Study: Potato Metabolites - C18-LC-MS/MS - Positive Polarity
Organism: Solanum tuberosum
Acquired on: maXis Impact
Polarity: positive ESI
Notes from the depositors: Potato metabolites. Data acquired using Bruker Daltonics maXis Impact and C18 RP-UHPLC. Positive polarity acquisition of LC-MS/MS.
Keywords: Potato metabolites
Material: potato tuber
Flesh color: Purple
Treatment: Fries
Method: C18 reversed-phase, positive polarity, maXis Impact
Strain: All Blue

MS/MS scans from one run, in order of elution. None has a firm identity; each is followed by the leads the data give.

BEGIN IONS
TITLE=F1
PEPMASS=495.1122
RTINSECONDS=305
147.042 564
167.034 999 C8H7O4+
168.038 232
209.045 300 C10H9O5+
317.065 340 C16H13O7+
333.058 356 C16H13O8+
334.060 225
373.022 330
391.034 469
409.042 391 C17H13O12+ (C5H10O lost)
END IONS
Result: Ion C22H23O13+, likely [M+H]+ of C22H22O13; structure open. This scan alone may not settle the call.

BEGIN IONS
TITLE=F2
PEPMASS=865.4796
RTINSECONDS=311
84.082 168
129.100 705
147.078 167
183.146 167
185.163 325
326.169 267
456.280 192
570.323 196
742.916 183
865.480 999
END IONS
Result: Fragments with one fitting formula: 84.082 C5H10N+. Commonly read as 84.082 (lysine or pipecolate immonium), though other structures fit.

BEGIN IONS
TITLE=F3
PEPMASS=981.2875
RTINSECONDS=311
147.044 127 C9H7O2+
177.055 117 C10H9O3+
293.103 141 C15H17O6+
331.081 999 C17H15O7+
332.085 212
335.078 145 C16H15O8+
493.132 228
785.228 224
947.273 239
948.286 115
END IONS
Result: Ion formula probably C44H53O25+.

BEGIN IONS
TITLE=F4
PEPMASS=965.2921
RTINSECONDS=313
147.044 739 C9H7O2+
181.049 700 C9H9O4+
223.060 999 C11H11O5+
293.102 597 C15H17O6+
317.066 741 C16H13O7+
318.069 158
323.110 183 C16H19O7+
331.082 334 C17H15O7+
349.092 993 C17H17O8+
350.096 181
END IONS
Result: Ion C44H53O24+, likely [M+H]+ of C44H52O24; structure open.

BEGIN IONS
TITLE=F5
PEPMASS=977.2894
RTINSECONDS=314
177.055 44 C10H9O3+
293.102 56 C15H17O6+
317.065 41 C16H13O7+
331.081 999 C17H15O7+
332.085 212
493.134 184 C23H25O12+
494.133 64
815.236 96 C39H43O19+
816.238 78
977.289 156 C45H53O24+ precursor
END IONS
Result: [M]+ of C45H53O24; a weak lead is COc1cc(C=CC(=O)OC2C(C)OC(OCC3OC(Oc4cc5c(OC6OC(CO)C(O)C(O)C6O)cc(O)cc5[o+]c4-c4cc(OC)c(O)c(OC)c4)C(O)C(O)C3O)C(O)C2O)ccc1O or something close to it. Class: Flavonoids.

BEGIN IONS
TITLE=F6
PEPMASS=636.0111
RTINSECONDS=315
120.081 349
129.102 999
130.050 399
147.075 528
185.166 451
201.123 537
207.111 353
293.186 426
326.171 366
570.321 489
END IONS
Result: Fragments with one fitting formula: 147.075 C5H11N2O3+, 130.050 C5H8NO3+, 120.081 C8H10N+. Commonly read as 120.081 (phenylalanine immonium), though other structures fit.

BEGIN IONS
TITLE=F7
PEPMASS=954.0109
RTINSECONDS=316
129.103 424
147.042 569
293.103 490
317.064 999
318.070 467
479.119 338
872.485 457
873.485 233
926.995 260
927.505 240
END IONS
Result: Losses from the precursor: HCN to 926.995. Fragments with one fitting formula: 129.103 C6H13N2O+.

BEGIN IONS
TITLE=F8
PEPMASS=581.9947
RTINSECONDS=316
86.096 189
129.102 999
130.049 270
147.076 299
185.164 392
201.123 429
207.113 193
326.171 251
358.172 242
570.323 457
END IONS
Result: Fragments with one fitting formula: 147.076 C5H11N2O3+, 86.096 C5H12N+. Commonly read as 86.096 (leucine or isoleucine immonium), though other structures fit.

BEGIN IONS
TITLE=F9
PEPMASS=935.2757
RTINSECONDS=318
147.043 560 C9H7O2+
148.047 70
193.049 184 C10H9O4+
293.101 430 C15H17O6+
317.065 999 C16H13O7+
318.068 178
319.077 76
479.117 137 C22H23O12+
771.214 107
933.261 85
END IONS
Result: Ion formula probably C43H51O23+.

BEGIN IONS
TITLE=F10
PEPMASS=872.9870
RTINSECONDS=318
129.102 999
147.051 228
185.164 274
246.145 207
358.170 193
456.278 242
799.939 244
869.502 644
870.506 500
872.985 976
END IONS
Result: Unassigned.

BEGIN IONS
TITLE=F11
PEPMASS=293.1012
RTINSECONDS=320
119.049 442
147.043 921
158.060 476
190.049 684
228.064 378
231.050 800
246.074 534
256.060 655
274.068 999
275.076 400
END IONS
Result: Ion formula probably C15H17O6+. Some main peaks are unassigned, so the spectrum may be mixed.

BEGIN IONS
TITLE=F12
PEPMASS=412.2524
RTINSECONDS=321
95.086 290 C7H11+
97.030 112
135.115 109
137.131 657
155.143 999 C10H19O+
156.146 150
161.132 280 C12H17+
179.146 228
197.154 178 C12H21O2+
215.166 135
END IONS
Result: Ion formula probably C18H38NO9+. This scan alone may not settle the call.
Ranked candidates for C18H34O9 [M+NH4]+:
  CC(CCCCCCCC(O)CC(=O)O)OC1OC(CO)C(O)C(O)C1O (in silico) 0.07
  CC(O)CCCCCCCC(CC(=O)O)OC1OC(CO)C(O)C(O)C1O (in silico) 0.03
  something else 0.90

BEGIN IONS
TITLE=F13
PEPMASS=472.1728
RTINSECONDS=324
112.038 378
130.049 939 C5H8NO3+
147.044 485 C9H7O2+
163.073 642
164.080 424
167.015 355
197.062 999 C10H13O2S+
223.080 385
331.080 405 C17H15O7+
343.132 412 C15H23N2O5S+
END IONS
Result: Ion C20H30N3O8S+, likely [M+H]+ of C20H29N3O8S; structure open. Class: Carboxylic acids and derivatives. This scan alone may not settle the call.
Ranked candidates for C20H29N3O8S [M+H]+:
  CC(C)(C)c1cc(O)c(SCC(NC(=O)CCC(N)C(=O)O)C(=O)NCC(=O)O)cc1O 0.10
  something else 0.90

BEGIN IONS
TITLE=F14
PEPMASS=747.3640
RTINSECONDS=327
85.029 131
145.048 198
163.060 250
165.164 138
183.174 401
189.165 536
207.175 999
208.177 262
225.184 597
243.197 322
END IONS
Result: Fragments with one fitting formula: 165.164 C12H21+, 85.029 C4H5O2+.

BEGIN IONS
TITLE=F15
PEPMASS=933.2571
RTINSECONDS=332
147.043 49 C9H7O2+
293.100 51 C15H17O6+
317.063 999 C16H13O7+
318.066 179
479.114 187
480.118 50
771.206 152 C37H39O18+
772.205 88
933.263 117 C43H49O23+ precursor
END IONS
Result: [M]+ of C43H49O23; probably Petunidin-3-coumaroyl rutinoside-5-glucoside, COc1cc(-c2[o+]c3cc(O)cc(OC4OC(CO)C(O)C(O)C4O)c3cc2OC2OC(COC3OC(C)C(OC(=O)C=Cc4ccc(O)cc4)C(O)C3O)C(O)C(O)C2O)cc(O)c1O or a near isomer. Class: Flavonoids.
Ranked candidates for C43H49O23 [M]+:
  Petunidin-3-coumaroyl rutinoside-5-glucoside, COc1cc(-c2[o+]c3cc(O)cc(OC4OC(CO)C(O)C(O)C4O)c3cc2OC2OC(COC3OC(C)C(OC(=O)C=Cc4ccc(O)cc4)C(O)C3O)C(O)C(O)C2O)cc(O)c1O 0.74
  COc1cc(-c2[o+]c3cc(O)cc(OC4OC(CO)C(O)C(O)C4O)c3cc2OC2OC(COC3OC(C)C(O)C(O)C3O)C(O)C(OC(=O)C=Cc3ccc(O)cc3)C2O)cc(O)c1O 0.05
  COc1cc(-c2[o+]c3cc(O)cc(OC4OC(O)C(O)C(O)C4CO)c3cc2OC2OC(COC3OC(C)C(OC(=O)C=Cc4ccc(O)cc4)C(O)C3O)C(O)C(O)C2O)cc(O)c1O 0.03
  something else 0.18

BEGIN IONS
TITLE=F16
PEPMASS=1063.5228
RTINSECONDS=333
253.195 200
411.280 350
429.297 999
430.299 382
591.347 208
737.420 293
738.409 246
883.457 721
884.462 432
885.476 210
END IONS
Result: Losses from the precursor: C6H12O6 to 883.457.

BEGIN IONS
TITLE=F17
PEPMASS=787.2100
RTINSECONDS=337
136.078 174
147.044 999 C9H7O2+
148.050 186
231.100 136 C14H15O3+
293.101 804 C15H17O6+
315.057 203 C9H15O12+
333.058 162 C16H13O8+
425.091 148 C15H21O14+
591.348 388
785.334 172
END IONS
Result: Ion formula probably C37H39O19+.

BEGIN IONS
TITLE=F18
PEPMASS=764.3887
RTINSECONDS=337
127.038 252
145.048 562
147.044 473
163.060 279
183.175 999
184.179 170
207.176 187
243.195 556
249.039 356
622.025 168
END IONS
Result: No annotation.

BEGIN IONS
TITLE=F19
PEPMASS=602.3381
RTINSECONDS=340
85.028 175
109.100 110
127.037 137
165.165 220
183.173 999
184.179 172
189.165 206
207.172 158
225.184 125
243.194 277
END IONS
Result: Fragments with one fitting formula: 85.028 C4H5O2+.

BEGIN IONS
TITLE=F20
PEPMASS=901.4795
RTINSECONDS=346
145.049 286 C6H9O4+
253.195 974 C19H25+
271.205 429 C19H27O+
397.309 220 C27H41O2+
577.368 260 C33H53O8+
578.376 188
739.426 251 C39H63O13+
898.518 999
899.515 837
901.487 252 C45H73O18+ precursor
END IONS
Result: Ion formula probably C45H73O18+.

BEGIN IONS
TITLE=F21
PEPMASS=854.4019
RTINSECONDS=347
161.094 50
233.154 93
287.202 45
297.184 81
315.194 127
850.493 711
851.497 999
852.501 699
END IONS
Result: Composition C38H64NO20+; not identified further. This scan alone may not settle the call. Some main peaks are unassigned, so the spectrum may be mixed.

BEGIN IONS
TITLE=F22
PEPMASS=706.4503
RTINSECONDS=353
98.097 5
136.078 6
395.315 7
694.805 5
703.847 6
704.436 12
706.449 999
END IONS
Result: Ion formula probably C39H64NO10+. This scan alone may not settle the call.

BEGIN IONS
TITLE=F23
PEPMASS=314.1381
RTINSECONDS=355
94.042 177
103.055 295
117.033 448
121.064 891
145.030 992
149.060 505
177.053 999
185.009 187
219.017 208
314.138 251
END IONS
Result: Composition C18H20NO4+; not identified further.

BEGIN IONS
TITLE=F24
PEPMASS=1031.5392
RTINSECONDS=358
129.055 438 C6H9O3+
147.066 839 C6H11O4+
167.107 297 C10H15O2+
239.092 277 C12H15O5+
253.195 999 C19H25+
271.205 818 C19H27O+
415.321 395 C27H43O3+
869.483 759 C45H73O16+
870.488 476
1031.545 687 C51H83O21+ precursor
END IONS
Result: [M+H-H2O]+ of C51H84O22; probably Protodioscin, CC(CCC1(O)OC2CC3C4CC=C5CC(OC6OC(CO)C(OC7OC(C)C(O)C(O)C7O)C(O)C6OC6OC(C)C(O)C(O)C6O)CCC5(C)C4CCC3(C)C2C1C)COC1OC(CO)C(O)C(O)C1O or a near isomer. Class: Steroids and steroid derivatives. This scan alone may not settle the call.
Ranked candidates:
  CC(CCC1(O)OC2CC3C4CC=C5CC(OC6OC(CO)C(OC7OC(C)C(O)C(O)C7OC7OC(C)C(O)C(O)C7O)C(O)C6O)CCC5(C)C4CCC3(C)C2C1C)COC1OC(CO)C(O)C(O)C1O as [M+H-H2O]+ 0.08
  Protodioscin, CC(CCC1(O)OC2CC3C4CC=C5CC(OC6OC(CO)C(OC7OC(C)C(O)C(O)C7O)C(O)C6OC6OC(C)C(O)C(O)C6O)CCC5(C)C4CCC3(C)C2C1C)COC1OC(CO)C(O)C(O)C1O as [M+H-H2O]+ 0.06
  Pseudoprotodioscin, CC1=C(CCC(C)COC2OC(CO)C(O)C(O)C2O)OC2CC3C4CC=C5CC(OC6OC(CO)C(OC7OC(C)C(O)C(O)C7O)C(O)C6OC6OC(C)C(O)C(O)C6O)CCC5(C)C4CCC3(C)C12 as [M+H]+ 0.04
  CC1=C(CCC(C)COC2OC(CO)C(O)C(O)C2O)OC2CC3C4CC=C5CC(OC6OC(CO)C(O)C(OC7OC(C)C(O)C(O)C7O)C6OC6OC(C)C(O)C(O)C6O)CCC5(C)C4CCC3(C)C12 as [M+H]+ 0.03
  something else 0.79

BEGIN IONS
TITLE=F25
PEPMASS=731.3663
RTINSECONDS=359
85.030 298
127.039 332 C6H7O3+
145.048 601 C6H9O4+
146.052 104
163.060 584 C6H11O5+
191.181 244
192.182 106
209.192 383
227.199 999 C14H27O2+
325.114 187 C12H21O10+
END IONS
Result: Ion formula probably C32H59O18+. This ion alone may not settle the call.

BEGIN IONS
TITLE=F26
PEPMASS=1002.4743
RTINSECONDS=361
85.029 73 C4H5O2+
127.039 160 C6H7O3+
145.050 719 C6H9O4+
163.061 999 C6H11O5+
189.164 58 C14H21+
289.092 158 C12H17O8+
301.218 140 C20H29O2+
317.068 56
325.112 835 C12H21O10+
326.121 140
END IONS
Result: [M+NH4]+ of C44H72O24; a weak lead is CC1(C(=O)OC2OC(CO)C(O)C(O)C2O)CCCC2(C)C3CCC4(OC5OC(CO)C(O)C(OC6OC(CO)C(O)C(O)C6O)C5OC5OC(CO)C(O)C(O)C5O)CC3(CCC12)CC4(C)O or something close to it. Class: Prenol lipids.
Ranked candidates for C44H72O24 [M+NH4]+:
  CC1(C(=O)OC2OC(CO)C(O)C(O)C2O)CCCC2(C)C3CCC4(OC5OC(CO)C(O)C(OC6OC(CO)C(O)C(O)C6O)C5OC5OC(CO)C(O)C(O)C5O)CC3(CCC12)CC4(C)O 0.40
  CC1(C(=O)OC2OC(CO)C(O)C(O)C2OC2OC(CO)C(O)C(O)C2O)CCCC2(C)C3CCC4(OC5OC(CO)C(O)C(O)C5OC5OC(CO)C(O)C(O)C5O)CC3(CCC12)CC4(C)O (in silico) 0.03
  something else 0.57

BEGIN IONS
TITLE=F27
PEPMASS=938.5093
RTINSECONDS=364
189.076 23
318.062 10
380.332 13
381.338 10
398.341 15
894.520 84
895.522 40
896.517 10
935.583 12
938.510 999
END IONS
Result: Losses from the precursor: CO2 to 894.520.

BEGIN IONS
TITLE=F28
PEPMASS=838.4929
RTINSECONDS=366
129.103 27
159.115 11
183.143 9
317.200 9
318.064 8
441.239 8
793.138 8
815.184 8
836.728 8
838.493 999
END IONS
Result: Fragments with one fitting formula: 129.103 C6H13N2O+.

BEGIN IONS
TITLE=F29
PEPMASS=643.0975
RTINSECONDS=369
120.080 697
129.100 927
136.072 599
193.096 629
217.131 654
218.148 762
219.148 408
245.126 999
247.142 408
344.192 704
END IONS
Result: Not annotated.

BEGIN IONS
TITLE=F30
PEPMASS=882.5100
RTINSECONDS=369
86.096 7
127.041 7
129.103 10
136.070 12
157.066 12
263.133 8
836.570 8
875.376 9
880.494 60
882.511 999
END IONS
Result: Fragments with one fitting formula: 129.103 C6H13N2O+, 86.096 C5H12N+.

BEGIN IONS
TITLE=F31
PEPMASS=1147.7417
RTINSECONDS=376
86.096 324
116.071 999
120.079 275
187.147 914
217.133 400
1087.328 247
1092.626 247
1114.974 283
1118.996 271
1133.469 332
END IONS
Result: Fragments with one fitting formula: 116.071 C5H10NO2+, 86.096 C5H12N+. Commonly read as 86.096 (leucine or isoleucine immonium), though other structures fit.

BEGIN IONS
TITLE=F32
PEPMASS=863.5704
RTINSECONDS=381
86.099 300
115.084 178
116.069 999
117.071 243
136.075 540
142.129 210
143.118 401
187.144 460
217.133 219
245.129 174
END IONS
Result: Fragments with one fitting formula: 116.069 C5H10NO2+.

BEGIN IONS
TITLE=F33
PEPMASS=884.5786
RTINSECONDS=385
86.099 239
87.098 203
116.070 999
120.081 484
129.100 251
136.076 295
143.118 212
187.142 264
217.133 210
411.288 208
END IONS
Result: Fragments with one fitting formula: 120.081 C8H10N+, 116.070 C5H10NO2+. Commonly read as 120.081 (phenylalanine immonium), though other structures fit.

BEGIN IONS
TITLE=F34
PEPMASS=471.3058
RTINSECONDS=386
123.116 548 C9H15+
145.049 295 C6H9O4+
162.075 483 C6H12NO4+
202.109 759 C9H16NO4+
324.217 442 C18H30NO4+
325.216 160 C22H29O2+
331.186 357 C15H27N2O6+
371.216 999 C18H31N2O6+
424.305 179
471.306 657 C24H43N2O7+ precursor
END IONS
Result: Ion formula probably C24H43N2O7+.
